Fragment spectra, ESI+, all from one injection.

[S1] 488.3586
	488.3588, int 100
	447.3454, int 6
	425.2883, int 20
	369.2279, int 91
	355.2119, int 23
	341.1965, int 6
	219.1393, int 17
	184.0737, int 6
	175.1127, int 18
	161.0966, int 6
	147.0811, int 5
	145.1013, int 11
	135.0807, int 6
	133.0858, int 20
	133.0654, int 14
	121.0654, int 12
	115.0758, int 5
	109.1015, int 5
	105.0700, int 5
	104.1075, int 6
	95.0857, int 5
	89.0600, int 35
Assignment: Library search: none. No formula scored well. By mass alone: 145.1013 C11H13+, 135.0807 C9H11O+, 133.0858 C6H13O3+, 121.0654 C8H9O+, 115.0758 C6H11O2+, 109.1015 C8H13+, 105.0700 C8H9+, 104.1075 C5H14NO+, 95.0857 C7H11+, 89.0600 C4H9O2+. Often a marker: 133.0858 (polyethylene glycol unit), 89.0600 (polyethylene glycol unit); isomers are possible. Eluted at 8.8 min.

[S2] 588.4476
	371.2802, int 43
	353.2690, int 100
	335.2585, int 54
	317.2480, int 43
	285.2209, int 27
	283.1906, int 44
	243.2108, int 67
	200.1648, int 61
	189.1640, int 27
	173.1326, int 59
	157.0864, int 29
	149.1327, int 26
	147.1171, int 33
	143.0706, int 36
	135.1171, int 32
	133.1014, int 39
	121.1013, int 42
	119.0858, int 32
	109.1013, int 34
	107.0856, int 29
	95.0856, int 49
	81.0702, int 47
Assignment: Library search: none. No formula scored well. By mass alone: 173.1326 C13H17+, 157.0864 C8H13O3+, 149.1327 C11H17+, 147.1171 C11H15+, 143.0706 C7H11O3+, 135.1171 C10H15+, 133.1014 C10H13+, 121.1013 C9H13+, 119.0858 C9H11+, 109.1013 C8H13+, 107.0856 C8H11+, 95.0856 C7H11+, 81.0702 C6H9+. Eluted at 9.6 min.

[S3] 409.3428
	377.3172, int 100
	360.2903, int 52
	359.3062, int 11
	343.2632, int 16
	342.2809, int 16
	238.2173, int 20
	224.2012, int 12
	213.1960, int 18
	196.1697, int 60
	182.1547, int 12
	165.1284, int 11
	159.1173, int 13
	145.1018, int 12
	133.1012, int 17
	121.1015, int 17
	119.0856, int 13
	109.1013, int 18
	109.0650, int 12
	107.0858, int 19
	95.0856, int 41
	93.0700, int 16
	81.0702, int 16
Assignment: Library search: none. No formula scored well. By mass alone: 159.1173 C12H15+, 145.1018 C11H13+, 133.1012 C10H13+, 121.1015 C9H13+, 119.0856 C9H11+, 109.1013 C8H13+, 109.0650 C7H9O+, 107.0858 C8H11+, 95.0856 C7H11+, 93.0700 C7H9+, 81.0702 C6H9+. Eluted at 9.9 min.

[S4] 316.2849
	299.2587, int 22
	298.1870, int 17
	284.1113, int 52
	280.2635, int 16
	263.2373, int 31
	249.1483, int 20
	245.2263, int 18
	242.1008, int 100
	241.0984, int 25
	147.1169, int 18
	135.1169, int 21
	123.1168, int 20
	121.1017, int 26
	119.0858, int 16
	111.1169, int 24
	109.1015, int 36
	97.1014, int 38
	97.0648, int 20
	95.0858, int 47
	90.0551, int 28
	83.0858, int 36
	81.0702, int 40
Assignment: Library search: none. No formula scored well. By mass alone: 111.1169 C8H15+, 109.1015 C8H13+, 97.1014 C7H13+, 97.0648 C6H9O+, 95.0858 C7H11+, 90.0551 C3H8NO2+, 83.0858 C6H11+, 81.0702 C6H9+. Eluted at 9.1 min.

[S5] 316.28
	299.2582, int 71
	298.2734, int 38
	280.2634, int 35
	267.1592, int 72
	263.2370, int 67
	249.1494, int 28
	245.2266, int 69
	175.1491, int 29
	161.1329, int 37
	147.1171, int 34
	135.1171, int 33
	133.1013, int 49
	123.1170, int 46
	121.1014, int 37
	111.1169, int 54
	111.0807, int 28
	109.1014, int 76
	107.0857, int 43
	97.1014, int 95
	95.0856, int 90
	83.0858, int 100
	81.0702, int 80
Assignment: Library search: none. No formula scored well. By mass alone: 111.1169 C8H15+, 111.0807 C7H11O+, 109.1014 C8H13+, 107.0857 C8H11+, 97.1014 C7H13+, 95.0856 C7H11+, 83.0858 C6H11+, 81.0702 C6H9+. Eluted at 9.2 min.

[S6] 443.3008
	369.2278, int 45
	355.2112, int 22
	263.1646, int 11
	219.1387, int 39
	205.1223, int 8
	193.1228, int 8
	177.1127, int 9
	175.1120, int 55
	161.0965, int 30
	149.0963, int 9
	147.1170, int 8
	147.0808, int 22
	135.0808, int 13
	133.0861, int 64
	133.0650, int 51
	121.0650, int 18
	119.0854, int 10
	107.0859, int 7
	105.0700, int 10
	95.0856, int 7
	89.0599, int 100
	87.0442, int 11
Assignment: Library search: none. No formula scored well. By mass alone: 149.0963 C10H13O+, 147.1170 C11H15+, 135.0808 C9H11O+, 133.0861 C6H13O3+, 121.0650 C8H9O+, 119.0854 C9H11+, 107.0859 C8H11+, 105.0700 C8H9+, 95.0856 C7H11+, 89.0599 C4H9O2+, 87.0442 C4H7O2+. Often a marker: 133.0861 (polyethylene glycol unit), 89.0599 (polyethylene glycol unit); isomers are possible. Eluted at 8.8 min.

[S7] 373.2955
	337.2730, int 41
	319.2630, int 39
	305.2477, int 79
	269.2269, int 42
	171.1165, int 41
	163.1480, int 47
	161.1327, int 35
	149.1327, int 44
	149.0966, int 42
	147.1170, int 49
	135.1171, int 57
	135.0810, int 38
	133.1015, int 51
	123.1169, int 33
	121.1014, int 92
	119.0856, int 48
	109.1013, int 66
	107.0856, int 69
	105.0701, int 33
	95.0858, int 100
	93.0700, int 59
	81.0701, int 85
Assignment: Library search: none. No formula scored well. By mass alone: 163.1480 C12H19+, 161.1327 C12H17+, 149.1327 C11H17+, 149.0966 C10H13O+, 147.1170 C11H15+, 135.1171 C10H15+, 135.0810 C9H11O+, 133.1015 C10H13+, 123.1169 C9H15+, 121.1014 C9H13+, 119.0856 C9H11+, 109.1013 C8H13+, 107.0856 C8H11+, 105.0701 C8H9+, 95.0858 C7H11+, 93.0700 C7H9+, 81.0701 C6H9+. Eluted at 9.5 min.

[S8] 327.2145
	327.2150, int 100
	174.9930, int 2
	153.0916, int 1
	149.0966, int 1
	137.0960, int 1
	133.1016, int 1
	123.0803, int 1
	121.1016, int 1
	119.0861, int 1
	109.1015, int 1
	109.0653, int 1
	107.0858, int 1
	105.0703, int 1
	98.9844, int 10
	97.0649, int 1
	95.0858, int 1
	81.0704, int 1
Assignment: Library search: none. No formula scored well. By mass alone: 137.0960 C9H13O+, 133.1016 C10H13+, 123.0803 C8H11O+, 121.1016 C9H13+, 119.0861 C9H11+, 109.1015 C8H13+, 109.0653 C7H9O+, 107.0858 C8H11+, 105.0703 C8H9+, 97.0649 C6H9O+, 95.0858 C7H11+, 81.0704 C6H9+. Eluted at 9.5 min.

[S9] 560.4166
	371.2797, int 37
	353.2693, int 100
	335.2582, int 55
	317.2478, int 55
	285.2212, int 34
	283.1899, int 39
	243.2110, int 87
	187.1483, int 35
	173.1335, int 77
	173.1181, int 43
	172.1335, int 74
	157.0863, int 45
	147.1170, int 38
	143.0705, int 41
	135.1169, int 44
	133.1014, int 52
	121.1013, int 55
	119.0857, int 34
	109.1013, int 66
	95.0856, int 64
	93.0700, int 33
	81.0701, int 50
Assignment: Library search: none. No formula scored well. By mass alone: 172.1335 C9H18NO2+, 157.0863 C8H13O3+, 147.1170 C11H15+, 143.0705 C7H11O3+, 135.1169 C10H15+, 133.1014 C10H13+, 121.1013 C9H13+, 119.0857 C9H11+, 109.1013 C8H13+, 95.0856 C7H11+, 93.0700 C7H9+, 81.0701 C6H9+. Eluted at 8.9 min.

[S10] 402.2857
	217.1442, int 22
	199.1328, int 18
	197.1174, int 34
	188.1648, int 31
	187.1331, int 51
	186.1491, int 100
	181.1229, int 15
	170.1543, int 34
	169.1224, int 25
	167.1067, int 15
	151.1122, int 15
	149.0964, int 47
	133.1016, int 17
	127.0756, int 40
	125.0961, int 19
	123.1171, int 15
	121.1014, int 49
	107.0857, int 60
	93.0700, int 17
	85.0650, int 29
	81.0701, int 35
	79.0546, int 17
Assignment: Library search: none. No formula scored well. By mass alone: 170.1543 C10H20NO+, 169.1224 C10H17O2+, 151.1122 C10H15O+, 149.0964 C10H13O+, 133.1016 C10H13+, 127.0756 C7H11O2+, 125.0961 C8H13O+, 123.1171 C9H15+, 121.1014 C9H13+, 107.0857 C8H11+, 93.0700 C7H9+, 85.0650 C5H9O+, 81.0701 C6H9+, 79.0546 C6H7+. Eluted at 9.0 min.

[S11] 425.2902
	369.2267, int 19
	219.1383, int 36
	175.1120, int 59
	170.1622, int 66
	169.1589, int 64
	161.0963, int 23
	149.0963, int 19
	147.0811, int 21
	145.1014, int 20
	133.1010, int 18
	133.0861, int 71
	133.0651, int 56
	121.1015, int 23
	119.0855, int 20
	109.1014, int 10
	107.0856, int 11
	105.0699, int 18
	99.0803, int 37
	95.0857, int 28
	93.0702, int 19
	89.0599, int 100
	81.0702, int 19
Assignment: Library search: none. No formula scored well. By mass alone: 169.1589 C11H21O+, 149.0963 C10H13O+, 145.1014 C11H13+, 133.1010 C10H13+, 133.0861 C6H13O3+, 121.1015 C9H13+, 119.0855 C9H11+, 109.1014 C8H13+, 107.0856 C8H11+, 105.0699 C8H9+, 99.0803 C6H11O+, 95.0857 C7H11+, 93.0702 C7H9+, 89.0599 C4H9O2+, 81.0702 C6H9+. Often a marker: 133.0861 (polyethylene glycol unit), 89.0599 (polyethylene glycol unit); isomers are possible. Eluted at 8.8 min.

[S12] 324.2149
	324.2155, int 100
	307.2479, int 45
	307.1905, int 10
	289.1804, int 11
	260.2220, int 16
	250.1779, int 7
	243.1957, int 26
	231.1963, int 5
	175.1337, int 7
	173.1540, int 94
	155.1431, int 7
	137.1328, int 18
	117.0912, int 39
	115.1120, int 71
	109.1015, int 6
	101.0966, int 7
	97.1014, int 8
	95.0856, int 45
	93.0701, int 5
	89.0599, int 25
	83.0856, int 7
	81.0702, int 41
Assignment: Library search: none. No formula scored well. By mass alone: 173.1540 C10H21O2+, 155.1431 C10H19O+, 137.1328 C10H17+, 117.0912 C6H13O2+, 115.1120 C7H15O+, 109.1015 C8H13+, 101.0966 C6H13O+, 97.1014 C7H13+, 95.0856 C7H11+, 93.0701 C7H9+, 89.0599 C4H9O2+, 83.0856 C6H11+, 81.0702 C6H9+. Often a marker: 89.0599 (polyethylene glycol unit); isomers are possible. Eluted at 9.1 min.

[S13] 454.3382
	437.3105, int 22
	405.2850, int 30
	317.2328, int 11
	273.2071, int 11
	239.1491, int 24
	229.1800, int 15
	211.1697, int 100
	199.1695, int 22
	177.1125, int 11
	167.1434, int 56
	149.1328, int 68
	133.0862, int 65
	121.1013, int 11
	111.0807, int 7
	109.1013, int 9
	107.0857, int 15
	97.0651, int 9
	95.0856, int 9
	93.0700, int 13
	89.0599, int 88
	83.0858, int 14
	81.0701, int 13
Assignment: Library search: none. No formula scored well. By mass alone: 167.1434 C11H19O+, 149.1328 C11H17+, 133.0862 C6H13O3+, 121.1013 C9H13+, 111.0807 C7H11O+, 109.1013 C8H13+, 107.0857 C8H11+, 97.0651 C6H9O+, 95.0856 C7H11+, 93.0700 C7H9+, 89.0599 C4H9O2+, 83.0858 C6H11+, 81.0701 C6H9+. Often a marker: 133.0862 (polyethylene glycol unit), 89.0599 (polyethylene glycol unit); isomers are possible. Eluted at 9.6 min.

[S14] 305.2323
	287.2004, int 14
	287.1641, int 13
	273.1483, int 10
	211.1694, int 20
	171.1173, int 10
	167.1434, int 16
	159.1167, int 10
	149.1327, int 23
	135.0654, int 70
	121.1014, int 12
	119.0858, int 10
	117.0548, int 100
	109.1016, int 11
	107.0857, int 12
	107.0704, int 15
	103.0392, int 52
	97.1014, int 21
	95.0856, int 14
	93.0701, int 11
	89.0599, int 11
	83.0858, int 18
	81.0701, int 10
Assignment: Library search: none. No formula scored well. By mass alone: 135.0654 C5H11O4+, 117.0548 C5H9O3+, 107.0704 C4H11O3+, 103.0392 C4H7O3+, 97.1014 C7H13+, 95.0856 C7H11+, 93.0701 C7H9+, 89.0599 C4H9O2+, 83.0858 C6H11+, 81.0701 C6H9+. Eluted at 9.5 min.

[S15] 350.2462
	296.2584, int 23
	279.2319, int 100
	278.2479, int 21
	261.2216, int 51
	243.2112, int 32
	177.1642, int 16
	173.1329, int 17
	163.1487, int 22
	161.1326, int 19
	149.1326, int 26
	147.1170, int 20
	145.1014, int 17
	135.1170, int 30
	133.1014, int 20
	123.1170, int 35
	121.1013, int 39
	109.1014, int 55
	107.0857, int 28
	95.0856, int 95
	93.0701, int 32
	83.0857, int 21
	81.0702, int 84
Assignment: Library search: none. No formula scored well. By mass alone: 173.1329 C13H17+, 163.1487 C12H19+, 161.1326 C12H17+, 149.1326 C11H17+, 147.1170 C11H15+, 145.1014 C11H13+, 135.1170 C10H15+, 133.1014 C10H13+, 123.1170 C9H15+, 121.1013 C9H13+, 109.1014 C8H13+, 107.0857 C8H11+, 95.0856 C7H11+, 93.0701 C7H9+, 83.0857 C6H11+, 81.0702 C6H9+. Eluted at 9.7 min.

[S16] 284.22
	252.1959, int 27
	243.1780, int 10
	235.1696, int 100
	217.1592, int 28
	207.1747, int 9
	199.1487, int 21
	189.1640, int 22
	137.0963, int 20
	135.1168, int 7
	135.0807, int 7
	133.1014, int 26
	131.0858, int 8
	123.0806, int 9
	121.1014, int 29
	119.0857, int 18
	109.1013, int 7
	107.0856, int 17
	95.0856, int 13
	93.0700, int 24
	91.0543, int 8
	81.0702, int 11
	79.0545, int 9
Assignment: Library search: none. No formula scored well. By mass alone: 81.0702 C6H9+, 79.0545 C6H7+. Eluted at 9.7 min.

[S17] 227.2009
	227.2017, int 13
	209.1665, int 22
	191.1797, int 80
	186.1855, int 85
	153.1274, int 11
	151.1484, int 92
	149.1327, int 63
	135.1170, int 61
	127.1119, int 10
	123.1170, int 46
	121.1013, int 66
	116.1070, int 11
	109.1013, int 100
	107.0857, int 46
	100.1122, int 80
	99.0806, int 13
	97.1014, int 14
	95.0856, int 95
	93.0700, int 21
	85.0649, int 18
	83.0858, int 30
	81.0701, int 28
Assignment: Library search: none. No formula scored well. By mass alone: 153.1274 C10H17O+, 151.1484 C11H19+, 127.1119 C8H15O+, 123.1170 C9H15+, 109.1013 C8H13+, 99.0806 C6H11O+, 97.1014 C7H13+, 95.0856 C7H11+, 85.0649 C5H9O+, 83.0858 C6H11+, 81.0701 C6H9+. Eluted at 9.7 min.

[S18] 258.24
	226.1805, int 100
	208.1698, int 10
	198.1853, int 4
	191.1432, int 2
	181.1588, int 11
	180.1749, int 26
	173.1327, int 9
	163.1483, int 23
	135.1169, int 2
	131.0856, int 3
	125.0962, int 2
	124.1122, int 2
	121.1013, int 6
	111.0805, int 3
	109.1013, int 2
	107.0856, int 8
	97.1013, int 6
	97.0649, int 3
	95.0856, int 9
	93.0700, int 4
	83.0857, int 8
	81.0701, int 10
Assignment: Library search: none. No formula scored well. Eluted at 9.1 min.

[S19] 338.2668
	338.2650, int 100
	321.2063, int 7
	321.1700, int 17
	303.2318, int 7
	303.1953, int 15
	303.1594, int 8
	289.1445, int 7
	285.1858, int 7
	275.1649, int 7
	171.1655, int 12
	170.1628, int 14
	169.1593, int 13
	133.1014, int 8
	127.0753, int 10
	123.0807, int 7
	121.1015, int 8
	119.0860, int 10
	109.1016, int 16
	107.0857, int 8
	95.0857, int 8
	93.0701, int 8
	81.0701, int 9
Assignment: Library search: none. No formula scored well. By mass alone: 169.1593 C11H21O+, 133.1014 C10H13+, 127.0753 C7H11O2+, 123.0807 C8H11O+, 121.1015 C9H13+, 119.0860 C9H11+, 109.1016 C8H13+, 107.0857 C8H11+, 95.0857 C7H11+, 93.0701 C7H9+, 81.0701 C6H9+. Eluted at 9.3 min.

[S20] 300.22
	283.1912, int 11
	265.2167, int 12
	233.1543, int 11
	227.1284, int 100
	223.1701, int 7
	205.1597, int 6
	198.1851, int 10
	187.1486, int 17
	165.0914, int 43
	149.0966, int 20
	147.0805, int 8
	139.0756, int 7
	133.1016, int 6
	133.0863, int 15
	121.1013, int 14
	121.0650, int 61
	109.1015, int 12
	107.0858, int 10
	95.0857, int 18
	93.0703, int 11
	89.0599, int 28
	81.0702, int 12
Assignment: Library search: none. No formula scored well. By mass alone: 121.1013 C9H13+, 109.1015 C8H13+, 107.0858 C8H11+, 95.0857 C7H11+, 93.0703 C7H9+, 89.0599 C4H9O2+, 81.0702 C6H9+. Often a marker: 89.0599 (polyethylene glycol unit); isomers are possible. Eluted at 9.2 min.

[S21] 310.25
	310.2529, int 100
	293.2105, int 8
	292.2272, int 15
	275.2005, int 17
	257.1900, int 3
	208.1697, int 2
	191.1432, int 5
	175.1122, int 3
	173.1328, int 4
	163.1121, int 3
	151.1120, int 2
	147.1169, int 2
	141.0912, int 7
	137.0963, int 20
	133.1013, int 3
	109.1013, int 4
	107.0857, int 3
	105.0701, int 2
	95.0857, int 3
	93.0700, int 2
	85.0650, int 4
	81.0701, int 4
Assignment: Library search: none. No formula scored well. By mass alone: 173.1328 C13H17+, 163.1121 C11H15O+, 151.1120 C10H15O+, 147.1169 C11H15+, 141.0912 C8H13O2+, 137.0963 C9H13O+, 133.1013 C10H13+, 109.1013 C8H13+, 107.0857 C8H11+, 105.0701 C8H9+, 95.0857 C7H11+, 93.0700 C7H9+, 85.0650 C5H9O+, 81.0701 C6H9+. Eluted at 9.0 min.

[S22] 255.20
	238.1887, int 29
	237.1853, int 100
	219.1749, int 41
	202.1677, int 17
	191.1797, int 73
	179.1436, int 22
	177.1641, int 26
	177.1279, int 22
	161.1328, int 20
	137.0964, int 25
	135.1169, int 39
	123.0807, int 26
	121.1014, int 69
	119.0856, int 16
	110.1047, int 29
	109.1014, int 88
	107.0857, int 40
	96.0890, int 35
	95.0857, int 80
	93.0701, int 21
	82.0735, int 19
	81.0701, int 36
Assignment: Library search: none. No formula scored well. Eluted at 9.3 min.

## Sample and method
Source given for the study: environmental samples
MS platform: Q Exactive
Material: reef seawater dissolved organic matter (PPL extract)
Extract: solid-phase extraction (PPL)
Setting: coral reef, Moorea
Project: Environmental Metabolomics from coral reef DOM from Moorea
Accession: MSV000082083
